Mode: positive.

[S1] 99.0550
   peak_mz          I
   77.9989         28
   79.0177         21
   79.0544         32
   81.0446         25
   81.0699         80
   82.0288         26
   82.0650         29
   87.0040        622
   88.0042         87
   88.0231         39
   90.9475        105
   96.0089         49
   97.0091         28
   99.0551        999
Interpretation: Composition C4H7N2O+; not identified further. A better scan would help confirm this. Observed at 3.1 min.

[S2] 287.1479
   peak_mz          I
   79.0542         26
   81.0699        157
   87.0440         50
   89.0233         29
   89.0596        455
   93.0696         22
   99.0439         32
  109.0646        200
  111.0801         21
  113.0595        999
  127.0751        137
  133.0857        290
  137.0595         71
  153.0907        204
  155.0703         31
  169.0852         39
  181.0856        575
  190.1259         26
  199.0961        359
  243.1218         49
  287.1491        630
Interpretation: Ion formula probably C14H23O6+. This spectrum alone may not be enough to confirm it. Observed at 3.2 min.
Annotated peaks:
- m/z 81.0699 C6H9+
- m/z 87.0440 C4H7O2+
- m/z 89.0596 C4H9O2+
- m/z 109.0646 C7H9O+
- m/z 113.0595 C6H9O2+
- m/z 127.0751 C7H11O2+
- m/z 133.0857 C6H13O3+
- m/z 137.0595 C8H9O2+
- m/z 153.0907 C9H13O2+
- m/z 181.0856 C10H13O3+
- m/z 199.0961 C10H15O4+
- m/z 243.1218 C12H19O5+
- m/z 287.1491 C14H23O6+ (precursor)
Candidates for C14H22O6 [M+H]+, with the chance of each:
- C=C(C)C(=O)OCCOCCOCCOC(=O)C(=C)C (0.37)
- not listed (0.63)

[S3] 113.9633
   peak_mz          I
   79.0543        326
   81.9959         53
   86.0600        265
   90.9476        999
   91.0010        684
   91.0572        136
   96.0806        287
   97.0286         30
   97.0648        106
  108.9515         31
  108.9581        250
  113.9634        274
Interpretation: No confident formula. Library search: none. Observed at 3.2 min.

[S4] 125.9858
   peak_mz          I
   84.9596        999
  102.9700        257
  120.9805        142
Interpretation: Likely calcium adduct ion: CaC3H4NO2+. Observed at 3.0 min.

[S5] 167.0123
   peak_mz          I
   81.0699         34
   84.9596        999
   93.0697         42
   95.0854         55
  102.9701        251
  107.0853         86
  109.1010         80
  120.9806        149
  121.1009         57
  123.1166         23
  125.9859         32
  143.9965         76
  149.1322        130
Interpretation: Likely calcium adduct ion: CaC5H7N2O2+. Observed at 2.9 min.

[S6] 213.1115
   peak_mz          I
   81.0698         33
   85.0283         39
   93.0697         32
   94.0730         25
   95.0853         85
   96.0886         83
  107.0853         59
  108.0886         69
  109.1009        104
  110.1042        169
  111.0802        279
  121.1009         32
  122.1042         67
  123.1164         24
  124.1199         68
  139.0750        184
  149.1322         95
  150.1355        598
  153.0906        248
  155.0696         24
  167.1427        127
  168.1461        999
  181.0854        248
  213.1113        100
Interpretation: Composition C11H17O4+; not identified further. A better scan would help confirm this. Much of the strong signal is not assigned to this ion. Observed at 2.9 min.

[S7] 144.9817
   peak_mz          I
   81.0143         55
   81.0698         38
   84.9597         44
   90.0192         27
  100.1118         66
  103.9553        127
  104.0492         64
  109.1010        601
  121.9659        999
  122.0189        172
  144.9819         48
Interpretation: Reads as inorganic or metal-containing ion. Observed at 3.1 min.

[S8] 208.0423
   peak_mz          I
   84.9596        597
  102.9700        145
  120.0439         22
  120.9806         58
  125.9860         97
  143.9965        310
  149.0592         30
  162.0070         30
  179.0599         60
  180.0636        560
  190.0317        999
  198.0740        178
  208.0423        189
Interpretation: Ion C10H10NO2S+, likely [M+H]+ of C10H9NO2S; structure open. Much of the strong signal is not assigned to this ion. Observed at 3.3 min.

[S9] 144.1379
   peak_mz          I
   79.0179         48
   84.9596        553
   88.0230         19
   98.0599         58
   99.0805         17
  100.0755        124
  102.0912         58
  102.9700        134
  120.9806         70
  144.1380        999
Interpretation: Composition C8H18NO+; not identified further. A better scan would help confirm this. Observed at 2.9 min.

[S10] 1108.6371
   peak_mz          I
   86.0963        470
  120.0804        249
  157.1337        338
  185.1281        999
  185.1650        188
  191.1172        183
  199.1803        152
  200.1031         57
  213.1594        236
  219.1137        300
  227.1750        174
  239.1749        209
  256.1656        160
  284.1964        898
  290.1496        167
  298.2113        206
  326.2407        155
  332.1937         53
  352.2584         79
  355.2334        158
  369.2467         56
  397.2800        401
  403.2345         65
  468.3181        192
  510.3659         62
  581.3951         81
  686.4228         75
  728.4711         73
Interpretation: Fragments with one fitting formula: 157.1337 C8H17N2O+, 120.0804 C8H10N+, 86.0963 C5H12N+. No confident formula. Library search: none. Observed at 3.2 min.

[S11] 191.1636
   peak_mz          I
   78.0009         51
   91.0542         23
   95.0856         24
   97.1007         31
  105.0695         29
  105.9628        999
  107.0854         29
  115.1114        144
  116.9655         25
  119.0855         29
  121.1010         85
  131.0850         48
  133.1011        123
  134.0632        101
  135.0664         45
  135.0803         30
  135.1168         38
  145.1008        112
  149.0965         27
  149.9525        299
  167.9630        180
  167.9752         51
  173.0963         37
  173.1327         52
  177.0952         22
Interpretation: Fragments with one fitting formula: 115.1114 C7H15O+. No confident formula. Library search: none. Observed at 3.3 min.

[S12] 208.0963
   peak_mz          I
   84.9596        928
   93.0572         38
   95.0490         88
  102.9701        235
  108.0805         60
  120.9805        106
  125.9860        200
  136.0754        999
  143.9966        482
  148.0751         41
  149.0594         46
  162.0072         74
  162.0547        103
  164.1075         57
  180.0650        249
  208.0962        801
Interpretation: Ion C11H14NO3+, likely [M+H]+ of C11H13NO3; structure open. Observed at 3.2 min.

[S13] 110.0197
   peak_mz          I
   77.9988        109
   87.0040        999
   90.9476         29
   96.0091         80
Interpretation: Likely magnesium adduct ion: MgC2H4N3O+. A better scan would help confirm this. Observed at 3.2 min.

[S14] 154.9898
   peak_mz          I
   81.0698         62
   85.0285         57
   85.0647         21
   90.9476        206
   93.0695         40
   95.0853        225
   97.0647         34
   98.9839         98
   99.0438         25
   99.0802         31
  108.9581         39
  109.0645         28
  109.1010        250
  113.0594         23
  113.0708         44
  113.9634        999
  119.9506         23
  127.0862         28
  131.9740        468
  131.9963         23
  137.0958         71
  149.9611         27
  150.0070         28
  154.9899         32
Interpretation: Likely iron adduct ion: FeC4H7N2O+. Observed at 3.2 min.

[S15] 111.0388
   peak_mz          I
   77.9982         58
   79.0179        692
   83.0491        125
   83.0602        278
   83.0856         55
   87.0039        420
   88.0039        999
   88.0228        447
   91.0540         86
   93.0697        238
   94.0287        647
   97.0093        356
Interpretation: No confident formula. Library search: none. Observed at 3.1 min.

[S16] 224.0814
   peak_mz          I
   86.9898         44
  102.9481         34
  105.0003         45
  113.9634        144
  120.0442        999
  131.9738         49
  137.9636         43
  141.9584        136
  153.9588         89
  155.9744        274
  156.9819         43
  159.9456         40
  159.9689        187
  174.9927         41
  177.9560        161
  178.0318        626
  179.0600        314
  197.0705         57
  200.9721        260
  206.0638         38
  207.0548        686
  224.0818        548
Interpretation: [M+H]+ of C13H9N3O; best candidate, uncertain: phenazine-1-carboxamide, NC(=O)c1cccc2nc3ccccc3nc12. A better scan would help confirm this. Observed at 3.2 min.
Annotated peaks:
- m/z 120.0442 C7H6NO+
- m/z 179.0600 C12H7N2+
- m/z 197.0705 C12H9N2O+
- m/z 207.0548 C13H7N2O+
- m/z 224.0818 C13H10N3O+ (precursor)
Candidates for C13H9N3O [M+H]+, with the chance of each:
- phenazine-1-carboxamide, NC(=O)c1cccc2nc3ccccc3nc12 (0.61)
- not listed (0.39)

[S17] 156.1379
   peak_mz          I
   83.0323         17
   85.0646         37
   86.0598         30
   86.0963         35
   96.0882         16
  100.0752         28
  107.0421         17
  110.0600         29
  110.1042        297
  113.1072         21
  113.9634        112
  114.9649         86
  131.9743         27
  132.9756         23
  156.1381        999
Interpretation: Ion formula probably C9H18NO+. Observed at 3.2 min.

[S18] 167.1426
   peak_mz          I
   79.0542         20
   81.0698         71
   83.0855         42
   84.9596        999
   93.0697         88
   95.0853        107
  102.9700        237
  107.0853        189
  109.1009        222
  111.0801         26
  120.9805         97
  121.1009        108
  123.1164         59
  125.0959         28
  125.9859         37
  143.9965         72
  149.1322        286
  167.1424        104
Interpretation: Composition C11H19O+; not identified further. Much of the strong signal is not assigned to this ion. Observed at 3.0 min.

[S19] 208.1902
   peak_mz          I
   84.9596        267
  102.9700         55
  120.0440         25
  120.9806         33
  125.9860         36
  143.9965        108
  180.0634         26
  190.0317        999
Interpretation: Ion formula probably C10H26NO3+. This spectrum alone may not be enough to confirm it. Much of the strong signal is not assigned to this ion. Observed at 3.3 min.

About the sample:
Organism or sample type: Homo sapiens
Instrument: Q Exactive
Study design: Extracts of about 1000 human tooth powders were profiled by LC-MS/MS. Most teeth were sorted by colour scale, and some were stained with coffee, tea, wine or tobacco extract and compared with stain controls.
Extract: methanol-water (1:1)
Material: tooth powder
Method: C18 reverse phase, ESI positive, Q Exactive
Clinical group: no disease reported
Data set: phase2 1000 teeth
Tags: Teeth, Stains
